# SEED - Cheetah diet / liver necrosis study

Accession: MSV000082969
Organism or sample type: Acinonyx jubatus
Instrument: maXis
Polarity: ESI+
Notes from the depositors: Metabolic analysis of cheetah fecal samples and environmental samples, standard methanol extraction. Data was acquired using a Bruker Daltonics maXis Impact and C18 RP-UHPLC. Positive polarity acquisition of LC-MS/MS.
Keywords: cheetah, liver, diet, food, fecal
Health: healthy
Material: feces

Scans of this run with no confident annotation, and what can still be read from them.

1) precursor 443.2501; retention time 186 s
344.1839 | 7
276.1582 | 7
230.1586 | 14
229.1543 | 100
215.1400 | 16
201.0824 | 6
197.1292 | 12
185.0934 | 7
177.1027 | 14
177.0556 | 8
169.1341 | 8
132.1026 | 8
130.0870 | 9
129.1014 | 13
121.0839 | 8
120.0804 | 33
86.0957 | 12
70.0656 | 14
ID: Ion C20H35N4O7+, likely [M+H]+ of C20H34N4O7; structure open. A better scan would help confirm this. Confidence 0.83.
Peaks:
- 229.1543 C11H21N2O3+
- 215.1400 C10H19N2O3+
- 197.1292 C10H17N2O2+
- 177.1027 C10H13N2O+
- 177.0556 C10H9O3+
- 169.1341 C9H17N2O+
- 132.1026 C6H14NO2+
- 130.0870 C6H12NO2+
- 129.1014 C6H13N2O+
- 120.0804 C8H10N+
- 86.0957 C5H12N+
- 70.0656 C4H8N+

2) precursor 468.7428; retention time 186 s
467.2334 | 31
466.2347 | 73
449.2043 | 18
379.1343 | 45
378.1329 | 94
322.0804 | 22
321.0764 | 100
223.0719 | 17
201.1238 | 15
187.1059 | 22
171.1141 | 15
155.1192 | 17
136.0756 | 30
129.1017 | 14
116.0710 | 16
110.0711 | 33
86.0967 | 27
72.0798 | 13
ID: Small ions: 136.0756 C8H10NO+, 116.0710 C5H10NO2+, 110.0711 C5H8N3+, 86.0967 C5H12N+. Often a marker: 136.0756 (tyrosine immonium), 110.0711 (histidine immonium), 86.0967 (leucine or isoleucine immonium); isomers are possible. No confident formula. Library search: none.

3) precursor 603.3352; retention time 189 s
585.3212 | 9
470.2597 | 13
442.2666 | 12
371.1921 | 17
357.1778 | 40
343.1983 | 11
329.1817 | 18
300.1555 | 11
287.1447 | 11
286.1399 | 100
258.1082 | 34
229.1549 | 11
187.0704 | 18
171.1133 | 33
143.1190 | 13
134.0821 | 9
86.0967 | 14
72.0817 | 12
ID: Small ions: 171.1133 C8H15N2O2+, 86.0967 C5H12N+. Candidate ion formulas, none certain: C26H47N6O10+ 0.41. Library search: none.

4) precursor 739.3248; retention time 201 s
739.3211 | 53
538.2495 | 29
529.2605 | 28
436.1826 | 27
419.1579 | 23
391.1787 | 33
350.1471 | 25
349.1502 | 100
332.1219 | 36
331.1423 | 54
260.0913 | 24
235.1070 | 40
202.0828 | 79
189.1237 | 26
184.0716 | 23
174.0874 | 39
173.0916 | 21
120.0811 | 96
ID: Small ions: 174.0874 C6H12N3O3+, 173.0916 C7H13N2O3+, 120.0811 C8H10N+. Often a marker: 120.0811 (phenylalanine immonium); isomers are possible. Candidate ion formulas, none certain: C43H43N6O6+ 0.14. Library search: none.

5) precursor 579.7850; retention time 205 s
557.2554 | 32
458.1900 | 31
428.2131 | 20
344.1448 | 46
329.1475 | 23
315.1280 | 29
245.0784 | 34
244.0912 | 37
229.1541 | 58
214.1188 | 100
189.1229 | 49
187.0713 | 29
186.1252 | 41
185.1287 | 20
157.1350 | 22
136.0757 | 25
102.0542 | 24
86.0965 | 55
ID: Small ions: 136.0757 C8H10NO+, 86.0965 C5H12N+. Often a marker: 136.0757 (tyrosine immonium), 86.0965 (leucine or isoleucine immonium); isomers are possible. No confident formula. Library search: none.

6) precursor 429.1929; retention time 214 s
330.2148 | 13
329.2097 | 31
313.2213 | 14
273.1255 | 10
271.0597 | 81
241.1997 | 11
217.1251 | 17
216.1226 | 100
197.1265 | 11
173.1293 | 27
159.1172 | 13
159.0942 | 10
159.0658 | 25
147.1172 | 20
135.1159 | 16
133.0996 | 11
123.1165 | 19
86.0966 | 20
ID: Small ions: 159.1172 C12H15+, 147.1172 C11H15+, 123.1165 C9H15+, 86.0966 C5H12N+. Often a marker: 86.0966 (leucine or isoleucine immonium); isomers are possible. No confident formula. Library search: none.

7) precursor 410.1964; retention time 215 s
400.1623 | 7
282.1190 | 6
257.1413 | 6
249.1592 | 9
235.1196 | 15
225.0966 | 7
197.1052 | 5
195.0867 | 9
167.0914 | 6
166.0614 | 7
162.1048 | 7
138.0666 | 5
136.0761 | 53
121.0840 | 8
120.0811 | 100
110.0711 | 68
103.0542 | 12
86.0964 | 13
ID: Small ions: 138.0666 C6H8N3O+, 136.0761 C8H10NO+, 120.0811 C8H10N+, 110.0711 C5H8N3+, 103.0542 C8H7+, 86.0964 C5H12N+. Often a marker: 136.0761 (tyrosine immonium), 120.0811 (phenylalanine immonium), 110.0711 (histidine immonium); isomers are possible. No confident formula. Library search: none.

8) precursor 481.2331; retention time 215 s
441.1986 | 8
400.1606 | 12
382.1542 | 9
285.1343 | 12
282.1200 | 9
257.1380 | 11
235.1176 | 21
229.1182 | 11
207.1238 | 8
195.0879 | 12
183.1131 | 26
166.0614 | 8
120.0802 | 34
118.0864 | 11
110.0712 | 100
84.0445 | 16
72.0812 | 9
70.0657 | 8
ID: Small ions: 118.0864 C5H12NO2+, 110.0712 C5H8N3+, 84.0445 C4H6NO+, 72.0812 C4H10N+, 70.0657 C4H8N+. Often a marker: 110.0712 (histidine immonium), 84.0445 (glutamate or glutamine fragment); isomers are possible. No confident formula. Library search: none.

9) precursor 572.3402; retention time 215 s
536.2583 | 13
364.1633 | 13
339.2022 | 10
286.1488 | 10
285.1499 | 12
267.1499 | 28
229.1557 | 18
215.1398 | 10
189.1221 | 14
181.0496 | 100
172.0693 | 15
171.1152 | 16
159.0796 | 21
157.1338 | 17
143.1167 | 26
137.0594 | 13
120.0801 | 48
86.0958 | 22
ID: Ion C25H46N7O8+, likely [M+H]+ of C25H45N7O8; structure open. Class: Carboxylic acids and derivatives. A better scan would help confirm this. Confidence 0.92.
Peaks:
- 364.1633 C18H24N2O6+•
- 267.1499 C17H19N2O+
- 229.1557 C11H21N2O3+
- 215.1398 C10H19N2O3+
- 181.0496 C9H9O4+
- 157.1338 C8H17N2O+
- 137.0594 C8H9O2+
- 120.0801 C8H10N+
- 86.0958 C5H12N+

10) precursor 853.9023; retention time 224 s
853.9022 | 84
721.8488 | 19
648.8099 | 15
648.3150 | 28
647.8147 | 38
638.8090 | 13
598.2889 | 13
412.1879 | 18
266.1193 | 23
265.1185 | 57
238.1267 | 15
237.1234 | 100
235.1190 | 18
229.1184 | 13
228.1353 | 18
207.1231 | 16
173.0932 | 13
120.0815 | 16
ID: Small ions: 120.0815 C8H10N+. Often a marker: 120.0815 (phenylalanine immonium); isomers are possible. No confident formula. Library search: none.

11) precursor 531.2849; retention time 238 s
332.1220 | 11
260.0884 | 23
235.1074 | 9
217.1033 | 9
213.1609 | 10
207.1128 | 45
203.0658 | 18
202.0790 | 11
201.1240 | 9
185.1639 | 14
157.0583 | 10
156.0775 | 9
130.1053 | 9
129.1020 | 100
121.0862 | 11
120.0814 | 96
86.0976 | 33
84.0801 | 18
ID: Small ions: 129.1020 C6H13N2O+, 120.0814 C8H10N+. Often a marker: 120.0814 (phenylalanine immonium); isomers are possible. No confident formula. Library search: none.

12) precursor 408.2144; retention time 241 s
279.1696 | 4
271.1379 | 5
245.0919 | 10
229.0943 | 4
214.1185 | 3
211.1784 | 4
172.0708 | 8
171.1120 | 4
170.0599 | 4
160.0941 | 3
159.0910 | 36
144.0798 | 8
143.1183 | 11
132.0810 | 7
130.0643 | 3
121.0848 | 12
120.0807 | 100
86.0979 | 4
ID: Ion C20H30N3O6+, likely [M+H]+ of C20H29N3O6; structure open. This ion alone may not settle the call. Confidence 0.76.
Peaks:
- 245.0919 C13H13N2O3+
- 172.0708 C6H10N3O3+
- 159.0910 C10H11N2+
- 143.1183 C7H15N2O+
- 132.0810 C9H10N+
- 120.0807 C8H10N+

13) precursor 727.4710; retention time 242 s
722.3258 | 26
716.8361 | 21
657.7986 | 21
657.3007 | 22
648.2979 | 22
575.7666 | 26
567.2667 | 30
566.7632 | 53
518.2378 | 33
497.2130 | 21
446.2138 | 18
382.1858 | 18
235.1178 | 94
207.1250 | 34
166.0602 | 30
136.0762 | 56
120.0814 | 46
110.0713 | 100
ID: Small ions: 136.0762 C8H10NO+, 120.0814 C8H10N+, 110.0713 C5H8N3+. Often a marker: 136.0762 (tyrosine immonium), 120.0814 (phenylalanine immonium), 110.0713 (histidine immonium); isomers are possible. No confident formula. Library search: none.

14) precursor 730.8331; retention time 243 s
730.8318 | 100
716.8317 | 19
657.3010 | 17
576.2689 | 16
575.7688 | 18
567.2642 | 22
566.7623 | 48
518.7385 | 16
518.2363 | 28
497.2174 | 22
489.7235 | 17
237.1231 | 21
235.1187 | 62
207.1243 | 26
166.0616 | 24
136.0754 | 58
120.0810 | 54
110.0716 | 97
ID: Small ions: 136.0754 C8H10NO+, 120.0810 C8H10N+, 110.0716 C5H8N3+. Often a marker: 136.0754 (tyrosine immonium), 120.0810 (phenylalanine immonium), 110.0716 (histidine immonium); isomers are possible. No confident formula. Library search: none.

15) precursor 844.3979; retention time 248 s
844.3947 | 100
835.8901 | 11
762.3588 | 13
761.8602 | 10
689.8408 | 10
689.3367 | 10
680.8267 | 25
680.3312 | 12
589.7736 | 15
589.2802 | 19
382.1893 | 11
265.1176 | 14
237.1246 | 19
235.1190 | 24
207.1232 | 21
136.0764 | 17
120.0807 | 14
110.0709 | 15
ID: Small ions: 120.0807 C8H10N+, 110.0709 C5H8N3+. Often a marker: 120.0807 (phenylalanine immonium), 110.0709 (histidine immonium); isomers are possible. No confident formula. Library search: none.

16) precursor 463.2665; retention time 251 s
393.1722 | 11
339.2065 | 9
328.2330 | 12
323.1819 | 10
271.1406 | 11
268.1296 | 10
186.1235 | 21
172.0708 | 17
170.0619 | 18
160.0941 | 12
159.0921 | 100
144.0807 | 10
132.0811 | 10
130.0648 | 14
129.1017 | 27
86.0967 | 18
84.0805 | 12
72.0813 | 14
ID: Small ions: 159.0921 C10H11N2+, 144.0807 C10H10N+, 132.0811 C9H10N+, 130.0648 C9H8N+, 86.0967 C5H12N+, 84.0805 C5H10N+, 72.0813 C4H10N+. Often a marker: 159.0921 (tryptophan immonium), 86.0967 (leucine or isoleucine immonium); isomers are possible. No confident formula. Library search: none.

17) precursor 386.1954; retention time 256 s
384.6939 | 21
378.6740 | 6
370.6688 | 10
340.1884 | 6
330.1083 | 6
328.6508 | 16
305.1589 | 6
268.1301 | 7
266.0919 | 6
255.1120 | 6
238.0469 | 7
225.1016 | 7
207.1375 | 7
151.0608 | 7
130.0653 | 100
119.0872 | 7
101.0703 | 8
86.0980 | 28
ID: Small ions: 130.0653 C9H8N+. Often a marker: 130.0653 (indole methylene); isomers are possible. No confident formula. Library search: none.

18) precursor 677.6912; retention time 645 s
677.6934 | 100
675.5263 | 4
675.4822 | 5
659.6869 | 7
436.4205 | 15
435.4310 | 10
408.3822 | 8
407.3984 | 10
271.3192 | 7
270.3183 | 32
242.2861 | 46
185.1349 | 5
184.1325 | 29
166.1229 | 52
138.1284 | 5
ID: Small ions: 166.1229 C10H16NO+, 138.1284 C9H16N+. No confident formula. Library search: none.

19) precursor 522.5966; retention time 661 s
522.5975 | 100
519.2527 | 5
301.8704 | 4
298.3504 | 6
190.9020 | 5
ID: Ion formula probably C36H76N+.
